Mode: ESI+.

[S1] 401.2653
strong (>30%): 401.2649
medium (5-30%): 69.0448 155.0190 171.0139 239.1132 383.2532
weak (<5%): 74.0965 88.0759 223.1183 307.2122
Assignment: Tentative composition C20H37N2O6+. Another ion of the same compound would help confirm this. tR 8.0 min.

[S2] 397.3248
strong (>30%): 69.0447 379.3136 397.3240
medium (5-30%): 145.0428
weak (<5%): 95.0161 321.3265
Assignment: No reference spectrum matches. No confident formula. Neutral losses: H2O to 379.3136. Fragments with one fitting formula: 69.0447 C3H5N2+. tR 8.1 min.

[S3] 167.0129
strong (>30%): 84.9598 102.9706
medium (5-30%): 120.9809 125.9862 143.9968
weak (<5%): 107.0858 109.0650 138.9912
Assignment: Likely inorganic or metal-containing ion. Confidence 0.80. tR 8.1 min.

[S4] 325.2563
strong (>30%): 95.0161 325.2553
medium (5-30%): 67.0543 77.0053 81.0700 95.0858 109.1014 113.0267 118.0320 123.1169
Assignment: Tentative composition C20H37OS+. Another ion of the same compound would help confirm this. Some main peaks are unassigned, so the spectrum may be mixed. tR 8.1 min.

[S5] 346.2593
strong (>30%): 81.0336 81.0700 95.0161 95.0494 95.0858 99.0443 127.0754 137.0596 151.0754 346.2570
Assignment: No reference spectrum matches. Candidate ion formulas, none certain: C18H36NO5+ (score 0.70, explains 87%). Assuming C18H36NO5+: assigned ions: 151.0754 C9H11O2+, 137.0596 C8H9O2+, 127.0754 C7H11O2+, 99.0443 C5H7O2+, 95.0858 C7H11+, 95.0494 C6H7O+, 81.0700 C6H9+, 81.0336 C5H5O+. tR 8.1 min.

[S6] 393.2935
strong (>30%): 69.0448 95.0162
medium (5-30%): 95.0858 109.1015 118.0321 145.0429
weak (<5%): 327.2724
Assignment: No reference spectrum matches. No confident formula. Fragments with one fitting formula: 109.1015 C8H13+, 95.0858 C7H11+, 69.0448 C3H5N2+. tR 8.3 min.

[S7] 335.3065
strong (>30%): 335.3058 [C21H39N2O+ (precursor)]
medium (5-30%): 69.0448 [C3H5N2+] 137.0596
weak (<5%): 81.0701 [C6H9+] 95.0858 [C7H11+]
Assignment: Likely formula C21H38N2O ([M+H]+, ion C21H39N2O+). Confidence 0.77. tR 8.3 min.

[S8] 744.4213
strong (>30%): 125.0962 [C8H13O+] 189.1121 [C9H17O4+] 227.1281 [C12H19O4+] 245.1387 [C12H21O5+] 313.2741 [C19H37O3+] 483.3679
medium (5-30%): 57.0702 [C4H9+] 71.0856 [C5H11+] 83.0856 [C6H11+] 97.1015 [C7H13+]
Assignment: A weak lead: SQDG 25:1;O2, C34H62O14S, [M+NH4]+. Confidence 0.90. tR 8.4 min.

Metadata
Instrument: Q Exactive
Method: positive mode, Q Exactive, MS2 DDA
Run type: pooled QC
Title: DOM LCMS Interlab Ring Trial - Lab 2
Keywords: Interlab DOM LCMS ring trial
